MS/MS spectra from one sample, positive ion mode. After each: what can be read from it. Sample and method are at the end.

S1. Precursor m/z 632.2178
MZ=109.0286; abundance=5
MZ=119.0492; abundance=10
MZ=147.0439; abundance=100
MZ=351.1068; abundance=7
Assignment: [M+NH4]+ of C27H34O16; a weak lead is CC(=O)OCC1OC(OC2(CO)OC(CO)C(OC(C)=O)C2OC(=O)C=Cc2ccc(O)cc2)C(O)C(O)C1OC(C)=O or something close to it. Collision energy 27.5.
Peak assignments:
109.0286 = C6H5O2+
119.0492 = C8H7O+
147.0439 = C9H7O2+
351.1068 = C17H19O8+
Structure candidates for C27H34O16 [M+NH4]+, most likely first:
CC(=O)OCC1OC(OC2(CO)OC(CO)C(OC(C)=O)C2OC(=O)C=Cc2ccc(O)cc2)C(O)C(O)C1OC(C)=O: 0.16
CC(=O)OCC1OC(OC2(CO)OC(CO)C(OC(C)=O)C2OC(=O)C=Cc2ccc(O)cc2)C(OC(C)=O)C(O)C1O: 0.12
CC(=O)OC1C(OC2(CO)OC(CO)C(OC(C)=O)C2OC(=O)C=Cc2ccc(O)cc2)OC(CO)C(O)C1OC(C)=O: 0.04
none of these: 0.68

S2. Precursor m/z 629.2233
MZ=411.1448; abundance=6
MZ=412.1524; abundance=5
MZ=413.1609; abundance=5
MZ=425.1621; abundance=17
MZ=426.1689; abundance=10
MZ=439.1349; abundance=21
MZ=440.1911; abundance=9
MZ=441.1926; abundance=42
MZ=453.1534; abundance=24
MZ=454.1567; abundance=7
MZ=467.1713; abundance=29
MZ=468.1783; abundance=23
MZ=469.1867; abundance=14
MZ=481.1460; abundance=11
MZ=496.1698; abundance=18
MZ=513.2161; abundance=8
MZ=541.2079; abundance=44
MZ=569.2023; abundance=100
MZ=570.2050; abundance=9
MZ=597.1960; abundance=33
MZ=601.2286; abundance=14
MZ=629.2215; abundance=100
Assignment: Ion formula probably C33H33N4O9+. Collision energy 27.5.
Peak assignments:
425.1621 = C25H21N4O3+
439.1349 = C31H19O3+
467.1713 = C27H23N4O4+
541.2079 = C30H29N4O6+ (C3H4O3 lost)
569.2023 = C31H29N4O7+ (C2H4O2 lost)
601.2286 = C32H33N4O8+ (CO lost)
629.2215 = precursor

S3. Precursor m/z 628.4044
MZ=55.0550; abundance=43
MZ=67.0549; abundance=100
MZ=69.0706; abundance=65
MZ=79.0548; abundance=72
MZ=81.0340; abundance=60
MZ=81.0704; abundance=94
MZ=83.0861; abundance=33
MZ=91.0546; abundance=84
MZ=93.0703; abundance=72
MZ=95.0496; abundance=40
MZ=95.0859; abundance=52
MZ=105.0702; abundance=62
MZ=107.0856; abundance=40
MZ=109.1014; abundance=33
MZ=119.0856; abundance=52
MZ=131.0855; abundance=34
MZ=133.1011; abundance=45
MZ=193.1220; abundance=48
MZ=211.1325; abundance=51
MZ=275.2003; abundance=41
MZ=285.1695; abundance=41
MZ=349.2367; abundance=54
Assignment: Small ions: 133.1011 C10H13+, 131.0855 C10H11+, 119.0856 C9H11+, 109.1014 C8H13+, 107.0856 C8H11+, 105.0702 C8H9+, 95.0859 C7H11+, 95.0496 C6H7O+, 93.0703 C7H9+, 91.0546 C7H7+, 83.0861 C6H11+, 81.0704 C6H9+, 81.0340 C5H5O+, 79.0548 C6H7+, 69.0706 C5H9+. Possible markers: 91.0546 (benzyl or tropylium). Collision energy 27.5.

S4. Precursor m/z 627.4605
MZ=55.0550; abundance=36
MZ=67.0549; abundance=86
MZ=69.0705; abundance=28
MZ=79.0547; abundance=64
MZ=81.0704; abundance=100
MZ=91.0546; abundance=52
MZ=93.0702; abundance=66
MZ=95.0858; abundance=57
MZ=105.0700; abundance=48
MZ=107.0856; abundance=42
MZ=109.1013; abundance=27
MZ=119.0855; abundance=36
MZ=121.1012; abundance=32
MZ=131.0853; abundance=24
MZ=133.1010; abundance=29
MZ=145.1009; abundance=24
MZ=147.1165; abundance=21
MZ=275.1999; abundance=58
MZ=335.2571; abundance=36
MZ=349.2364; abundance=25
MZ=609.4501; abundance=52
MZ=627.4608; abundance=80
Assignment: Ion formula probably C39H63O6+. Collision energy 27.5.
Peak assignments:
55.0550 = C4H7+
67.0549 = C5H7+
69.0705 = C5H9+
79.0547 = C6H7+
81.0704 = C6H9+
91.0546 = C7H7+
93.0702 = C7H9+
95.0858 = C7H11+
105.0700 = C8H9+
107.0856 = C8H11+
109.1013 = C8H13+
119.0855 = C9H11+
121.1012 = C9H13+
131.0853 = C10H11+
133.1010 = C10H13+
145.1009 = C11H13+
147.1165 = C11H15+
275.1999 = C18H27O2+
335.2571 = C21H35O3+
349.2364 = C21H33O4+
609.4501 = C39H61O5+ (H2O lost)
627.4608 = precursor

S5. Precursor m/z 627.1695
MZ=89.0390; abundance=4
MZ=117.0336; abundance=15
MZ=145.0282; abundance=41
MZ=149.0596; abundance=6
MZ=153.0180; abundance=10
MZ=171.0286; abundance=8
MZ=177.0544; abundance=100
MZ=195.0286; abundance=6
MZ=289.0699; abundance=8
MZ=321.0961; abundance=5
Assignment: [M+H]+ of C31H30O14; a weak lead is COc1cc(C=CC(=O)OCC2OC(Oc3cc(O)c4c(c3)OC(c3ccc(O)c(O)c3)CC4=O)C(O)C(O)C2O)ccc1O or something close to it. Collision energy 27.5.
Peak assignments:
89.0390 = C7H5+
117.0336 = C8H5O+
145.0282 = C9H5O2+
149.0596 = C9H9O2+
153.0180 = C7H5O4+
171.0286 = C7H7O5+
177.0544 = C10H9O3+
195.0286 = C9H7O5+
289.0699 = C15H13O6+
321.0961 = C16H17O7+
Structure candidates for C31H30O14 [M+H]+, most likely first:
COc1cc(C=CC(=O)OCC2OC(Oc3cc(O)c4c(c3)OC(c3ccc(O)c(O)c3)CC4=O)C(O)C(O)C2O)ccc1O: 0.18
none of these: 0.82

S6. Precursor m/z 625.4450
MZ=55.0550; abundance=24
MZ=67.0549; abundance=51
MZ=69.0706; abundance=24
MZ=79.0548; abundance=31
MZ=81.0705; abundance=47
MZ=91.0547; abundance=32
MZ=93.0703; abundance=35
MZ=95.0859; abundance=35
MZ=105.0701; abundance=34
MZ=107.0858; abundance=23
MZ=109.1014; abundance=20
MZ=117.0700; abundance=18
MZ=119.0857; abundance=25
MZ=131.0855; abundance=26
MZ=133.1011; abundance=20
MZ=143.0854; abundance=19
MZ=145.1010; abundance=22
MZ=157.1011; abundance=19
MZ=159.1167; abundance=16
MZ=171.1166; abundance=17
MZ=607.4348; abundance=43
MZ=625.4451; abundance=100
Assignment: Ion formula probably C39H61O6+. Collision energy 27.5.
Peak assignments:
55.0550 = C4H7+
67.0549 = C5H7+
69.0706 = C5H9+
79.0548 = C6H7+
81.0705 = C6H9+
91.0547 = C7H7+
93.0703 = C7H9+
95.0859 = C7H11+
105.0701 = C8H9+
107.0858 = C8H11+
109.1014 = C8H13+
117.0700 = C9H9+
119.0857 = C9H11+
131.0855 = C10H11+
133.1011 = C10H13+
143.0854 = C11H11+
145.1010 = C11H13+
157.1011 = C12H13+
159.1167 = C12H15+
171.1166 = C13H15+
607.4348 = C39H59O5+ (H2O lost)
625.4451 = precursor

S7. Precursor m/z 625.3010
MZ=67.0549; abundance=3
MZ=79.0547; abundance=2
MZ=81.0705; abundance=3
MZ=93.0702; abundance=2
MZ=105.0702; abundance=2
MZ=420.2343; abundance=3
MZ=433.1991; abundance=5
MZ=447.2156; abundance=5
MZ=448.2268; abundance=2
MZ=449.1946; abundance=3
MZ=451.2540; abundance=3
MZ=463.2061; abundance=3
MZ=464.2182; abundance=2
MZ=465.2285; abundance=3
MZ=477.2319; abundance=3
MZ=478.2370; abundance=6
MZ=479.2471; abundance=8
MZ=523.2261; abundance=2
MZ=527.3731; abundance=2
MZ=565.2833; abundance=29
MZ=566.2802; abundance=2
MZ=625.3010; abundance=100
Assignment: Small ions: 105.0702 C8H9+, 93.0702 C7H9+, 81.0705 C6H9+, 79.0547 C6H7+, 67.0549 C5H7+. Collision energy 27.5.

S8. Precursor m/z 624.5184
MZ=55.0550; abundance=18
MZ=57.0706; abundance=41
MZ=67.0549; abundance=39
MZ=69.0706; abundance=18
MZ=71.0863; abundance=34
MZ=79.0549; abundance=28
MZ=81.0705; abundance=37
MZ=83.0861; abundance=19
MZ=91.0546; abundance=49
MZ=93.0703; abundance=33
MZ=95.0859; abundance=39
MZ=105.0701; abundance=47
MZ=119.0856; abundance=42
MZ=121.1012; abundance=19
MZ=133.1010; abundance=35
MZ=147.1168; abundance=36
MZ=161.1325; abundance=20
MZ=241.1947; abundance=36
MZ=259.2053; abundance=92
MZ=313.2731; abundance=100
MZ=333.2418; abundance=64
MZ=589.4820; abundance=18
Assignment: Ion formula probably C37H70NO6+. Collision energy 27.5.
Peak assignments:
55.0550 = C4H7+
57.0706 = C4H9+
67.0549 = C5H7+
69.0706 = C5H9+
71.0863 = C5H11+
79.0549 = C6H7+
81.0705 = C6H9+
83.0861 = C6H11+
91.0546 = C7H7+
93.0703 = C7H9+
95.0859 = C7H11+
105.0701 = C8H9+
119.0856 = C9H11+
121.1012 = C9H13+
133.1010 = C10H13+
147.1168 = C11H15+
161.1325 = C12H17+
241.1947 = C18H25+
259.2053 = C18H27O+
313.2731 = C19H37O3+
333.2418 = C21H33O3+
589.4820 = C37H65O5+ (H2O + NH3 lost)

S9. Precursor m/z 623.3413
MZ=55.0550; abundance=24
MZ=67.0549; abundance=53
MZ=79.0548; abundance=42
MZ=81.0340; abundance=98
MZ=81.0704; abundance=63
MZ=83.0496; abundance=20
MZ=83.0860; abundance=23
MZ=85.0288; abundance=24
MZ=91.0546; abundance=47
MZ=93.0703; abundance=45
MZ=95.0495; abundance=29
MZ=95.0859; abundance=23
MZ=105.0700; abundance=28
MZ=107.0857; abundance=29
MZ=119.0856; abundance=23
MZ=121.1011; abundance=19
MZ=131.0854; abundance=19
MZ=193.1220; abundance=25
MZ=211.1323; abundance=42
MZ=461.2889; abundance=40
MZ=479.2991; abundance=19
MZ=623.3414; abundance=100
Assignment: Ion formula probably C33H51O11+. Collision energy 27.5.
Peak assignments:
55.0550 = C4H7+
67.0549 = C5H7+
79.0548 = C6H7+
81.0340 = C5H5O+
81.0704 = C6H9+
83.0496 = C5H7O+
83.0860 = C6H11+
85.0288 = C4H5O2+
91.0546 = C7H7+
93.0703 = C7H9+
95.0495 = C6H7O+
95.0859 = C7H11+
105.0700 = C8H9+
107.0857 = C8H11+
119.0856 = C9H11+
121.1011 = C9H13+
131.0854 = C10H11+
193.1220 = C12H17O2+
211.1323 = C12H19O3+
461.2889 = C27H41O6+
479.2991 = C27H43O7+
623.3414 = precursor

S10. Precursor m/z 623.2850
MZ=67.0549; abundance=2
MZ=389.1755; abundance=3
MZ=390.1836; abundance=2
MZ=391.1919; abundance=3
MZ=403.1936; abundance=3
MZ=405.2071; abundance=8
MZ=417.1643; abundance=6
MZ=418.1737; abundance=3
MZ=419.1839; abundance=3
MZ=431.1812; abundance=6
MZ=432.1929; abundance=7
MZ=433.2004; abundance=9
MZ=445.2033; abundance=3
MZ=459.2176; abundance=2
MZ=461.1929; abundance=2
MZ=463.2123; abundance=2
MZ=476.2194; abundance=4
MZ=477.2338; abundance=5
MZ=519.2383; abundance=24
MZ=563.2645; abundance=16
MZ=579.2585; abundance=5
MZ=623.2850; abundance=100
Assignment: Ion formula probably C36H39N4O6+. Collision energy 27.5.
Peak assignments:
67.0549 = C5H7+
417.1643 = C33H21+
419.1839 = C24H25N3O4+•
431.1812 = C34H23+
432.1929 = C25H26N3O4+
433.2004 = C27H29O5+
445.2033 = C29H25N4O+
476.2194 = C27H30N3O5+
477.2338 = C35H29N2+
519.2383 = C32H31N4O3+
563.2645 = C34H35N4O4+ (C2H4O2 lost)
579.2585 = C34H35N4O5+ (C2H4O lost)
623.2850 = precursor

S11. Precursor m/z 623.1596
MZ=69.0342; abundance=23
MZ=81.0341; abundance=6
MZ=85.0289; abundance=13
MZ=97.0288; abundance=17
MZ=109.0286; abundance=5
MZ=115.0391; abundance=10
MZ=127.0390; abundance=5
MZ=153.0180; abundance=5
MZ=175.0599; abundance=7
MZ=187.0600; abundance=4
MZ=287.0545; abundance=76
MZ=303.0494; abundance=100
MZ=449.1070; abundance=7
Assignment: [M+H]+ of C28H30O16; a weak lead is CC(=O)OC1C(O)COC(OCC2OC(Oc3c(-c4ccc(O)cc4)oc4cc(O)cc(O)c4c3=O)C(O)C(O)C2O)C1O or something close to it. Collision energy 27.5.
Peak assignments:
69.0342 = C4H5O+
81.0341 = C5H5O+
85.0289 = C4H5O2+
97.0288 = C5H5O2+
109.0286 = C6H5O2+
115.0391 = C5H7O3+
127.0390 = C6H7O3+
153.0180 = C7H5O4+
175.0599 = C7H11O5+
187.0600 = C8H11O5+
287.0545 = C15H11O6+
303.0494 = C15H11O7+
449.1070 = C21H21O11+

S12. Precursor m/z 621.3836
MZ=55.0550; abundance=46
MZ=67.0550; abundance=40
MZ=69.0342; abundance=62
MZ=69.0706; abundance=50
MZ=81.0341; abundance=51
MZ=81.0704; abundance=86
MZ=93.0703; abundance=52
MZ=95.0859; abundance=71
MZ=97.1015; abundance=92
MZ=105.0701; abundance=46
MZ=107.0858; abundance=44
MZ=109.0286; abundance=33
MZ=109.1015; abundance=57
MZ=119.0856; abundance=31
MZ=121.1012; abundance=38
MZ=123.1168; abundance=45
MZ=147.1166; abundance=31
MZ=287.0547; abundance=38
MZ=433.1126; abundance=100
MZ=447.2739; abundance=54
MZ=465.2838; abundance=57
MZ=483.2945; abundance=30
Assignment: Small ions: 147.1166 C11H15+, 123.1168 C9H15+, 121.1012 C9H13+, 119.0856 C9H11+, 109.1015 C8H13+, 109.0286 C6H5O2+, 107.0858 C8H11+, 105.0701 C8H9+, 97.1015 C7H13+, 95.0859 C7H11+, 93.0703 C7H9+, 81.0704 C6H9+, 81.0341 C5H5O+, 69.0706 C5H9+, 69.0342 C4H5O+. Collision energy 27.5.

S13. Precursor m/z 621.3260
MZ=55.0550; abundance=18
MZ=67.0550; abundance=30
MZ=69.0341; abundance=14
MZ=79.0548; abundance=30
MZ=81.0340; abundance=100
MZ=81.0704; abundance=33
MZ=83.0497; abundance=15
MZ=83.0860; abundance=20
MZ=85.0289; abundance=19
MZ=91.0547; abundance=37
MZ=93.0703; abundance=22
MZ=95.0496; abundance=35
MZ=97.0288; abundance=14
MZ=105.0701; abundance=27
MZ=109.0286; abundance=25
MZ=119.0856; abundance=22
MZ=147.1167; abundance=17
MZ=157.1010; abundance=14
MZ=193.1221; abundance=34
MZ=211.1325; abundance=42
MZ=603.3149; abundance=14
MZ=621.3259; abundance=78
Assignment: Ion formula probably C33H49O11+. Collision energy 27.5.
Peak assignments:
55.0550 = C4H7+
67.0550 = C5H7+
69.0341 = C4H5O+
79.0548 = C6H7+
81.0340 = C5H5O+
81.0704 = C6H9+
83.0497 = C5H7O+
83.0860 = C6H11+
85.0289 = C4H5O2+
91.0547 = C7H7+
93.0703 = C7H9+
95.0496 = C6H7O+
97.0288 = C5H5O2+
105.0701 = C8H9+
109.0286 = C6H5O2+
119.0856 = C9H11+
147.1167 = C11H15+
157.1010 = C12H13+
193.1221 = C12H17O2+
211.1325 = C12H19O3+
603.3149 = C33H47O10+ (H2O lost)
621.3259 = precursor

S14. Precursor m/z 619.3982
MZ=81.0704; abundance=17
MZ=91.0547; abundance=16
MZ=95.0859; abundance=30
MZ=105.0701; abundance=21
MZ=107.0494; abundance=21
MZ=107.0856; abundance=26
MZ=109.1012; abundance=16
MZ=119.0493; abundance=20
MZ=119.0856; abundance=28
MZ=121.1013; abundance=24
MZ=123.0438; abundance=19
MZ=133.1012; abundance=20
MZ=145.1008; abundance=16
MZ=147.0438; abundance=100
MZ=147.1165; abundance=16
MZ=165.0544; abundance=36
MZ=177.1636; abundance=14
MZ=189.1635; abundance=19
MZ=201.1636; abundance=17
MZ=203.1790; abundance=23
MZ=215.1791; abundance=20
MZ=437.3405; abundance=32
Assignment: [M+H]+ of C39H54O6; a weak lead is 3-O-cis-Coumaroylmaslinic acid, CC1(C)CCC2(C(=O)O)CCC3(C)C(=CCC4C5(C)CC(O)C(OC(=O)C=Cc6ccc(O)cc6)C(C)(C)C5CCC43C)C2C1 or something close to it. Collision energy 27.5.
Peak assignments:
81.0704 = C6H9+
91.0547 = C7H7+
95.0859 = C7H11+
105.0701 = C8H9+
107.0494 = C7H7O+
107.0856 = C8H11+
109.1012 = C8H13+
119.0493 = C8H7O+
119.0856 = C9H11+
121.1013 = C9H13+
123.0438 = C7H7O2+
133.1012 = C10H13+
145.1008 = C11H13+
147.0438 = C9H7O2+
147.1165 = C11H15+
165.0544 = C9H9O3+
177.1636 = C13H21+
189.1635 = C14H21+
201.1636 = C15H21+
203.1790 = C15H23+
215.1791 = C16H23+
437.3405 = C30H45O2+
Structure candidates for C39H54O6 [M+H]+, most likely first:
3-O-cis-Coumaroylmaslinic acid, CC1(C)CCC2(C(=O)O)CCC3(C)C(=CCC4C5(C)CC(O)C(OC(=O)C=Cc6ccc(O)cc6)C(C)(C)C5CCC43C)C2C1: 0.12
CC1CCC2(C(=O)O)CCC3(C)C(=CCC4C5(C)CC(O)C(OC(=O)C=Cc6ccc(O)cc6)C(C)(C)C5CCC43C)C2C1C: 0.07
coumaroylhederagenin, CC1(C)CCC2(C(=O)O)CCC3(C)C(=CCC4C5(C)CCC(O)C(C)(COC(=O)C=Cc6ccc(O)cc6)C5CCC43C)C2C1: 0.03
none of these: 0.78

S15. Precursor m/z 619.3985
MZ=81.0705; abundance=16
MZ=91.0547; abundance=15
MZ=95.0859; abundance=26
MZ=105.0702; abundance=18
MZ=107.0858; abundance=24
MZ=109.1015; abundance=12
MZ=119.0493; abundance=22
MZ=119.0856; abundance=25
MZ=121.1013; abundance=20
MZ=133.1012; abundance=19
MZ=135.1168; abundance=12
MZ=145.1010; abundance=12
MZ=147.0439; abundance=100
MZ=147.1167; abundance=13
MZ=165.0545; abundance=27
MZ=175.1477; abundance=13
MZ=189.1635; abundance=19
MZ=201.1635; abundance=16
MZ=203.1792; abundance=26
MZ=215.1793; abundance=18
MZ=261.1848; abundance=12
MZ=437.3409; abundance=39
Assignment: [M+H]+ of C39H54O6; a weak lead is 3-O-cis-Coumaroylmaslinic acid, CC1(C)CCC2(C(=O)O)CCC3(C)C(=CCC4C5(C)CC(O)C(OC(=O)C=Cc6ccc(O)cc6)C(C)(C)C5CCC43C)C2C1 or something close to it. Collision energy 27.5.
Peak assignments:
81.0705 = C6H9+
91.0547 = C7H7+
95.0859 = C7H11+
105.0702 = C8H9+
107.0858 = C8H11+
109.1015 = C8H13+
119.0493 = C8H7O+
119.0856 = C9H11+
121.1013 = C9H13+
133.1012 = C10H13+
135.1168 = C10H15+
145.1010 = C11H13+
147.0439 = C9H7O2+
147.1167 = C11H15+
165.0545 = C9H9O3+
175.1477 = C13H19+
189.1635 = C14H21+
201.1635 = C15H21+
203.1792 = C15H23+
215.1793 = C16H23+
261.1848 = C17H25O2+
437.3409 = C30H45O2+
Structure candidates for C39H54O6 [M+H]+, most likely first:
3-O-cis-Coumaroylmaslinic acid, CC1(C)CCC2(C(=O)O)CCC3(C)C(=CCC4C5(C)CC(O)C(OC(=O)C=Cc6ccc(O)cc6)C(C)(C)C5CCC43C)C2C1: 0.17
CC1CCC2(C(=O)O)CCC3(C)C(=CCC4C5(C)CC(O)C(OC(=O)C=Cc6ccc(O)cc6)C(C)(C)C5CCC43C)C2C1C: 0.09
none of these: 0.74

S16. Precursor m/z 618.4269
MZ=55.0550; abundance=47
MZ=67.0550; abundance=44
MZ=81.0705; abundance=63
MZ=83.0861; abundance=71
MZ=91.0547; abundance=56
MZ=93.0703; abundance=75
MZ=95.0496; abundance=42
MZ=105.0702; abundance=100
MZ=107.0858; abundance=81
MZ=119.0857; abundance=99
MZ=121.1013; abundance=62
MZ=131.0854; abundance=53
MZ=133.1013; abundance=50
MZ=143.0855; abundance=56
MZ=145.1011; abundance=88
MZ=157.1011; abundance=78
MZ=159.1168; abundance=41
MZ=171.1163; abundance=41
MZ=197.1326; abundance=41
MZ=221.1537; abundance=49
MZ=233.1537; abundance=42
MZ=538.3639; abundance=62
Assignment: Small ions: 171.1163 C13H15+, 159.1168 C12H15+, 157.1011 C12H13+, 145.1011 C11H13+, 143.0855 C11H11+, 133.1013 C10H13+, 131.0854 C10H11+, 121.1013 C9H13+, 119.0857 C9H11+, 107.0858 C8H11+, 105.0702 C8H9+, 95.0496 C6H7O+, 93.0703 C7H9+, 91.0547 C7H7+, 83.0861 C6H11+, 81.0705 C6H9+. Possible markers: 91.0547 (benzyl or tropylium). Formula candidates: C36H61NO5P+ (score 0.18, explains 91%). Collision energy 27.5.

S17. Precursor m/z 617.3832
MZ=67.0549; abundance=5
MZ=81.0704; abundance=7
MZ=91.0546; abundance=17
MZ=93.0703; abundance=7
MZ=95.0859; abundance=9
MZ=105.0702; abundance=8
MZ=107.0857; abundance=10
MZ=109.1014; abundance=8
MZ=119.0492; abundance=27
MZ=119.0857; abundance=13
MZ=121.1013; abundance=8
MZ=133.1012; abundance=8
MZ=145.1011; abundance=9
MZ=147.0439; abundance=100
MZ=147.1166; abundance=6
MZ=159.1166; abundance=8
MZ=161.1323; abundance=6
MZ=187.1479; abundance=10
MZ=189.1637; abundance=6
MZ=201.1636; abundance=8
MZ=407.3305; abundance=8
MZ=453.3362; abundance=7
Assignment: C39H53O6+; most likely C39H52O6 as [M+H]+. No structure assigned. Collision energy 27.5.
Peak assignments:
67.0549 = C5H7+
81.0704 = C6H9+
91.0546 = C7H7+
93.0703 = C7H9+
95.0859 = C7H11+
105.0702 = C8H9+
107.0857 = C8H11+
109.1014 = C8H13+
119.0492 = C8H7O+
119.0857 = C9H11+
121.1013 = C9H13+
133.1012 = C10H13+
145.1011 = C11H13+
147.0439 = C9H7O2+
147.1166 = C11H15+
159.1166 = C12H15+
161.1323 = C12H17+
187.1479 = C14H19+
189.1637 = C14H21+
201.1636 = C15H21+
407.3305 = C29H43O+
453.3362 = C30H45O3+

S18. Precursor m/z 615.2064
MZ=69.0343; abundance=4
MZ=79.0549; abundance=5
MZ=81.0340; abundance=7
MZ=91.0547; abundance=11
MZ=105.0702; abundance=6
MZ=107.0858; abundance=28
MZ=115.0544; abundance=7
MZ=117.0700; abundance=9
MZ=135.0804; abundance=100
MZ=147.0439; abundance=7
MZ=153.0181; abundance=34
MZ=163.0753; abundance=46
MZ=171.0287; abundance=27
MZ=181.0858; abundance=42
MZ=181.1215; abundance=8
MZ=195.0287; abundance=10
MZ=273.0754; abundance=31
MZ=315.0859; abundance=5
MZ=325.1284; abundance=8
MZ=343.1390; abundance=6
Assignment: Ion formula probably C31H35O13+. Collision energy 27.5.
Peak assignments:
69.0343 = C4H5O+
79.0549 = C6H7+
81.0340 = C5H5O+
91.0547 = C7H7+
105.0702 = C8H9+
107.0858 = C8H11+
115.0544 = C9H7+
117.0700 = C9H9+
135.0804 = C9H11O+
147.0439 = C9H7O2+
153.0181 = C7H5O4+
163.0753 = C10H11O2+
171.0287 = C7H7O5+
181.0858 = C10H13O3+
181.1215 = C11H17O2+
195.0287 = C9H7O5+
273.0754 = C15H13O5+
315.0859 = C17H15O6+
325.1284 = C16H21O7+
343.1390 = C16H23O8+

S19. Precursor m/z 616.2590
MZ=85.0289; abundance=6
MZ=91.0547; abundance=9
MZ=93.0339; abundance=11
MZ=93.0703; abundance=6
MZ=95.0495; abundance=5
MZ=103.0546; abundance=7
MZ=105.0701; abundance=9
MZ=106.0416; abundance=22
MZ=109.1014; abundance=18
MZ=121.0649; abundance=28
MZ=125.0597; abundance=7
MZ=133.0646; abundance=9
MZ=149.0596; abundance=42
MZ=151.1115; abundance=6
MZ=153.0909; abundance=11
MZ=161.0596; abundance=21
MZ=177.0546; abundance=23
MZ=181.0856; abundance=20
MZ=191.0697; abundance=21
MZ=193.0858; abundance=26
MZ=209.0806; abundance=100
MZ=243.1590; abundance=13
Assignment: [M+NH4]+ of C28H38O14; a weak lead is COc1cc(C=CCO)cc(OC)c1OC(CO)C(O)c1cc(OC)c(OC2OC(CO)C(O)C(O)C2O)c(OC)c1 or something close to it. Collision energy 27.5.
Peak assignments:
85.0289 = C4H5O2+
91.0547 = C7H7+
93.0339 = C6H5O+
93.0703 = C7H9+
95.0495 = C6H7O+
103.0546 = C8H7+
105.0701 = C8H9+
106.0416 = C7H6O+•
109.1014 = C8H13+
121.0649 = C8H9O+
125.0597 = C7H9O2+
133.0646 = C9H9O+
149.0596 = C9H9O2+
151.1115 = C10H15O+
153.0909 = C9H13O2+
161.0596 = C10H9O2+
177.0546 = C10H9O3+
181.0856 = C10H13O3+
191.0697 = C11H11O3+
193.0858 = C11H13O3+
209.0806 = C11H13O4+
243.1590 = C13H23O4+

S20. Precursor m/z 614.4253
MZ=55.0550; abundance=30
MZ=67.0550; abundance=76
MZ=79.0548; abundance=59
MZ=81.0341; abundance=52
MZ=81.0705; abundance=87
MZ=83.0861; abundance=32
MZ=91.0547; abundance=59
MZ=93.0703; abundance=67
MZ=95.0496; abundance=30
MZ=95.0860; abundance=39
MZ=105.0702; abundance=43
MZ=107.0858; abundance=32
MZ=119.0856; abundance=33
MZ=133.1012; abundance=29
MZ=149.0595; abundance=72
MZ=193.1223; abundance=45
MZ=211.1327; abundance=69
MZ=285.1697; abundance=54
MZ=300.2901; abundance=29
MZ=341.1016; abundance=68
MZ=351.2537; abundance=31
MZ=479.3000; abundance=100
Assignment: Ion formula probably C33H60NO9+. Collision energy 27.5.
Peak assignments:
55.0550 = C4H7+
67.0550 = C5H7+
79.0548 = C6H7+
81.0341 = C5H5O+
81.0705 = C6H9+
83.0861 = C6H11+
91.0547 = C7H7+
93.0703 = C7H9+
95.0496 = C6H7O+
95.0860 = C7H11+
105.0702 = C8H9+
107.0858 = C8H11+
119.0856 = C9H11+
133.1012 = C10H13+
149.0595 = C9H9O2+
193.1223 = C12H17O2+
211.1327 = C12H19O3+
285.1697 = C15H25O5+
300.2901 = C18H38NO2+
351.2537 = C21H35O4+

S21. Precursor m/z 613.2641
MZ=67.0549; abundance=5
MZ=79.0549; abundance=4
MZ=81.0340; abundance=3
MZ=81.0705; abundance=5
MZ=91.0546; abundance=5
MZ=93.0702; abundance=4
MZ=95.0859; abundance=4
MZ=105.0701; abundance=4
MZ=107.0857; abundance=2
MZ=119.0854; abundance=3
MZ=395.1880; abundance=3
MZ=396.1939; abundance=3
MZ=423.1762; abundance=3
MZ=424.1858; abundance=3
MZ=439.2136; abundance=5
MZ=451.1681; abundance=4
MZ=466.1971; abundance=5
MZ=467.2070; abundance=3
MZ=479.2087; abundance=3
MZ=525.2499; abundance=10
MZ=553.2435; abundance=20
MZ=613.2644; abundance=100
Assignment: Precursor loses C2H4O2 to 553.2435, C6H10O4 to 467.2070. Small ions: 119.0854 C9H11+, 107.0857 C8H11+, 105.0701 C8H9+, 95.0859 C7H11+, 93.0702 C7H9+, 91.0546 C7H7+, 81.0705 C6H9+, 81.0340 C5H5O+, 79.0549 C6H7+, 67.0549 C5H7+. Possible markers: 91.0546 (benzyl or tropylium). Formula candidates: C34H37N4O7+ (score 0.14, explains 100%). Collision energy 27.5.

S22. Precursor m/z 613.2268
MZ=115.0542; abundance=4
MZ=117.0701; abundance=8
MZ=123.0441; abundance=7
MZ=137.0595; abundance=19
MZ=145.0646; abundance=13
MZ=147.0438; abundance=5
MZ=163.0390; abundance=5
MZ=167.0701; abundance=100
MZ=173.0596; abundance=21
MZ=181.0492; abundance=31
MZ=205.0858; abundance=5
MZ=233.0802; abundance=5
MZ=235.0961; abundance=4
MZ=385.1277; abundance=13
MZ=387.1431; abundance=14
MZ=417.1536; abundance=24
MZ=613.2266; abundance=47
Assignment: Ion formula probably C32H37O12+. Collision energy 27.5.
Peak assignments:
115.0542 = C9H7+
117.0701 = C9H9+
123.0441 = C7H7O2+
137.0595 = C8H9O2+
145.0646 = C10H9O+
147.0438 = C9H7O2+
163.0390 = C9H7O3+
167.0701 = C9H11O3+
173.0596 = C11H9O2+
181.0492 = C9H9O4+
205.0858 = C12H13O3+
233.0802 = C13H13O4+
235.0961 = C13H15O4+
385.1277 = C21H21O7+
387.1431 = C21H23O7+
417.1536 = C22H25O8+
613.2266 = precursor
